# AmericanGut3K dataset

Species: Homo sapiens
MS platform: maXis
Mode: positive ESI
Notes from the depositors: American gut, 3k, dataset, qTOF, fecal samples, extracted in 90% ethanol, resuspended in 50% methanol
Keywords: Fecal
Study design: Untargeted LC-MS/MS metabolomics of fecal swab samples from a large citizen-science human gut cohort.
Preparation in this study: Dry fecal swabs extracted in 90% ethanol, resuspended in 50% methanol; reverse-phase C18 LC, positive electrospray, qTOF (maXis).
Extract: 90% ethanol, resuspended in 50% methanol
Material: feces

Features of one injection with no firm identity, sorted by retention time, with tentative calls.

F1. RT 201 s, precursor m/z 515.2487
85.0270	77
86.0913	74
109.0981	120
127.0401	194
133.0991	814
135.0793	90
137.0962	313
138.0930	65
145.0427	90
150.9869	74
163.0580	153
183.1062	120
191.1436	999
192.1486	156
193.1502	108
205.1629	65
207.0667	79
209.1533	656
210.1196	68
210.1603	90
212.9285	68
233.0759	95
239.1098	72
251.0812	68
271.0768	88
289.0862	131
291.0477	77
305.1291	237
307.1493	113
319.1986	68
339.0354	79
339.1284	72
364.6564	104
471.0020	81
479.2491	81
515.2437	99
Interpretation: C25H39O11+; most likely C25H38O11 as [M+H]+. No structure assigned.

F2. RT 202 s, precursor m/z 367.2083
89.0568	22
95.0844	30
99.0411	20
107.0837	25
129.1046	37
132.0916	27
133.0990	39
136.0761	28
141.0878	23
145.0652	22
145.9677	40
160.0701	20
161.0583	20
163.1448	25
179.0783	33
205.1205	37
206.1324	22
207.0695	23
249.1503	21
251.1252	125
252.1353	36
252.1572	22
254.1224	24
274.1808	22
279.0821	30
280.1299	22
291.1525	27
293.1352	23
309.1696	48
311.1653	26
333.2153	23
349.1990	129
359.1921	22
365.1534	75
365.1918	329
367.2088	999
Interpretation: Best ion formula, uncertain: C18H32NaO6+.

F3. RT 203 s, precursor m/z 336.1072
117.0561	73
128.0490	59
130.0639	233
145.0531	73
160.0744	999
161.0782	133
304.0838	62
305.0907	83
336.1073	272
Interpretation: [M+H]+ of C16H17NO7; a weak lead is COn1cc(CC2(O)C(=O)OC3C(O)COC32O)c2ccccc21 or something close to it. Estimated probability 0.51.
Chance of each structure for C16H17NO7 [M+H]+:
  COn1cc(CC2(O)C(=O)OC3C(O)COC32O)c2ccccc21 (51%)
  something else (49%)
Peak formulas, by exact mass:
  336.1073 C16H18NO7+ (precursor)
  160.0744 C10H10NO+
  130.0639 C9H8N+
  128.0490 C9H6N+

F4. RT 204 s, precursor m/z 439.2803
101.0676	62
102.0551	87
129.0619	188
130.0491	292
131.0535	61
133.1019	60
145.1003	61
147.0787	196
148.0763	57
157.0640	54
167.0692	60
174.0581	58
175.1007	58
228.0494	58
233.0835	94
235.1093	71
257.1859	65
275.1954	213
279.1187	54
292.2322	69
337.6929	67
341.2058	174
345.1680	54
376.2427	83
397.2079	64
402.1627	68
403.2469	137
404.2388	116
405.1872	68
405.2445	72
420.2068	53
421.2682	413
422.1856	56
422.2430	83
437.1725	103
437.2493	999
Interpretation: Best ion formula, uncertain: C23H39N2O6+.

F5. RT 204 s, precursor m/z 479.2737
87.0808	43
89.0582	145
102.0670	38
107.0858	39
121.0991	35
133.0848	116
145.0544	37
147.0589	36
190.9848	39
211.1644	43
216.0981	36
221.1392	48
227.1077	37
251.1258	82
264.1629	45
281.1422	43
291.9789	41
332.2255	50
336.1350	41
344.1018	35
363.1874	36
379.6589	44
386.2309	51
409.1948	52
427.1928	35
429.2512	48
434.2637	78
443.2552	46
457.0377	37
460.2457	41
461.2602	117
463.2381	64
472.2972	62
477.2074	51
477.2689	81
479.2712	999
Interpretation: The ion is C23H40N2NaO7+. Another ion of the same compound would help confirm this.

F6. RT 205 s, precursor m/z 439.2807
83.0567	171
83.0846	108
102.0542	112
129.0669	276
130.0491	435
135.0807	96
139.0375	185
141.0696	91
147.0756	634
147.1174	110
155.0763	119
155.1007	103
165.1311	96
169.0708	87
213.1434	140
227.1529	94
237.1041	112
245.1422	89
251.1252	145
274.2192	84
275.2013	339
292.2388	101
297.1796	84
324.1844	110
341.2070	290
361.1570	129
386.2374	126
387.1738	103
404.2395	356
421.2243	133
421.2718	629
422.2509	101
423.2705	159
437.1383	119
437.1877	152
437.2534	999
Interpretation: Best ion formula, uncertain: C23H39N2O6+. A better scan would help confirm this.

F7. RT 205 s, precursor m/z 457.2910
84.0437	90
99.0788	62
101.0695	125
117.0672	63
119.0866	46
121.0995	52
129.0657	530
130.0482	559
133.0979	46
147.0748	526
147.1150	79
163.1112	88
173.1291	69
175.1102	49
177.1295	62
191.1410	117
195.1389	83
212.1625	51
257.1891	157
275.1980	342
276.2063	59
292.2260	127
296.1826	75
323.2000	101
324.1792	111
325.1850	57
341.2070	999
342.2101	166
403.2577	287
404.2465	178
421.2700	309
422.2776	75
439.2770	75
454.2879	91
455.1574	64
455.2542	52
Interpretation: Best ion formula, uncertain: C23H41N2O7+. Another ion of the same compound would help confirm this. Estimated probability 0.62.
Peak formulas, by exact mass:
  439.2770 C23H39N2O6+ loss of H2O
  421.2700 C23H37N2O5+ loss of 2 H2O
  403.2577 C23H35N2O4+ loss of 3 H2O
  341.2070 C17H29N2O5+
  324.1792 C17H26NO5+
  323.2000 C22H27O2+
  292.2260 C18H30NO2+
  175.1102 C12H15O+
  173.1291 C8H17N2O2+
  163.1112 C11H15O+
  133.0979 C5H13N2O2+
  129.0657 C5H9N2O2+
  84.0437 C4H6NO+

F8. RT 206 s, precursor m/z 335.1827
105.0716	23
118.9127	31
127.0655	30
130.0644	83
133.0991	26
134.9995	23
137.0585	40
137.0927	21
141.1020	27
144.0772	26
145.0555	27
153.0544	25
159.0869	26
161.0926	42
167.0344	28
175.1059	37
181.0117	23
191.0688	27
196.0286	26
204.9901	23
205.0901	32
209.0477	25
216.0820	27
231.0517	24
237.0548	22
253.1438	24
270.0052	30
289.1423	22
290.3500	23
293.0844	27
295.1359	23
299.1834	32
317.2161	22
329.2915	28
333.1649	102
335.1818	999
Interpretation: Best ion formula, uncertain: C14H27N2O7+. This spectrum alone may not be enough to confirm it.

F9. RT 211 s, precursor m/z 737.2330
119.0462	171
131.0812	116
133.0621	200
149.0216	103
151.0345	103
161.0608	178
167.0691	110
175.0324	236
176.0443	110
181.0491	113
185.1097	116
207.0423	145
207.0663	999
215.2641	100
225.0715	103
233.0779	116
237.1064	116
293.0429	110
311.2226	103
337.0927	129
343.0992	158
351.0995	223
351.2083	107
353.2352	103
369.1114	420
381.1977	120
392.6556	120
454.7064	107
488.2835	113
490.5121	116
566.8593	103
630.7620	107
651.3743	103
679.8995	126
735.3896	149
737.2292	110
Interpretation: Best ion formula, uncertain: C34H41O18+. A better scan would help confirm this.

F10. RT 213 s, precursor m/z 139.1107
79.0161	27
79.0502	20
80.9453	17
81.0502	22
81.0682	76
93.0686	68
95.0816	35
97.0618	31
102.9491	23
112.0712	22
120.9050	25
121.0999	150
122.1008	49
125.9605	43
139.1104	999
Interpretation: Best ion formula, uncertain: C9H15O+. May be an in-source fragment.

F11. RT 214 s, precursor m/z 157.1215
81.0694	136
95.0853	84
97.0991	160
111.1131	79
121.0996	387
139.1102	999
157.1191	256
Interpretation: Best ion formula, uncertain: C9H17O2+. May be an in-source fragment.

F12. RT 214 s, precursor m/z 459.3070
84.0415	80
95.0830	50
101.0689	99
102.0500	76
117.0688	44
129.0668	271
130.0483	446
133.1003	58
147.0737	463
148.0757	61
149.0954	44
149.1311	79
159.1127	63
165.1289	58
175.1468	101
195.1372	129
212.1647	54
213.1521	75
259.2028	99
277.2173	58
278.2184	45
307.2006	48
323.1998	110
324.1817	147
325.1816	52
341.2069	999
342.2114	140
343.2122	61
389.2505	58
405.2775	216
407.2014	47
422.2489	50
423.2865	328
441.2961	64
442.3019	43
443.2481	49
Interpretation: Best ion formula, uncertain: C26H44NaO5+. Another ion of the same compound would help confirm this. Estimated probability 0.67.
Peak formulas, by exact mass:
  441.2961 C26H42NaO4+ loss of H2O
  341.2069 C20H30NaO3+
  277.2173 C18H29O2+
  259.2028 C16H28NaO+
  195.1372 C12H19O2+
  175.1468 C13H19+
  149.0954 C10H13O+
  133.1003 C10H13+
  117.0688 C9H9+

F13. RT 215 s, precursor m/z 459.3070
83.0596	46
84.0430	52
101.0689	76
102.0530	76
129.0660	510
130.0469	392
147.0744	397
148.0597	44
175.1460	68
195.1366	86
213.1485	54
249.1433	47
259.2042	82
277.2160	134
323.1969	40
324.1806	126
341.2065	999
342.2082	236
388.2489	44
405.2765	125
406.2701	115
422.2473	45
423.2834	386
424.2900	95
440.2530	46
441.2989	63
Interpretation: Best ion formula, uncertain: C23H43N2O7+. Estimated probability 0.51.
Peak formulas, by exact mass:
  423.2834 C23H39N2O5+ loss of 2 H2O
  405.2765 C23H37N2O4+ loss of 3 H2O
  388.2489 C23H34NO4+ loss of H9NO3
  341.2065 C17H29N2O5+
  277.2160 C18H29O2+
  249.1433 C10H21N2O5+
  213.1485 C12H21O3+
  195.1366 C12H19O2+
  148.0597 C5H10NO4+
  129.0660 C5H9N2O2+
  83.0596 C4H7N2+

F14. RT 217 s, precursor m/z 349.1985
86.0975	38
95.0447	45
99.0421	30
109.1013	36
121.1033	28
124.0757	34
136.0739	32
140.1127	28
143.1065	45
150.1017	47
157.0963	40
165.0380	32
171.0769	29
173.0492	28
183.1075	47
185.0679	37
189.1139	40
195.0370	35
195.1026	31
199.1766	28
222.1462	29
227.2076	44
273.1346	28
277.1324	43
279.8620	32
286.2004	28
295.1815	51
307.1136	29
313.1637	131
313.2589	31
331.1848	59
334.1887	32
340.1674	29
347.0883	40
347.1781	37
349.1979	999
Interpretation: Small ions: 150.1017 C8H12N3+, 124.0757 C7H10NO+, 109.1013 C8H13+.

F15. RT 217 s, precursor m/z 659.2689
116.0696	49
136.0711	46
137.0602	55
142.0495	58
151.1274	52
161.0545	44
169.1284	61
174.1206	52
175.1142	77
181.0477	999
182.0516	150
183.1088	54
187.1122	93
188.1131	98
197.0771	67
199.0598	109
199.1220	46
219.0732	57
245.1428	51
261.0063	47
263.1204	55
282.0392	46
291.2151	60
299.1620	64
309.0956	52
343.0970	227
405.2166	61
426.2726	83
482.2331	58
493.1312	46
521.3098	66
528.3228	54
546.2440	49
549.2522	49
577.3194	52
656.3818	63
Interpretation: Best ion formula, uncertain: C34H43O13+.
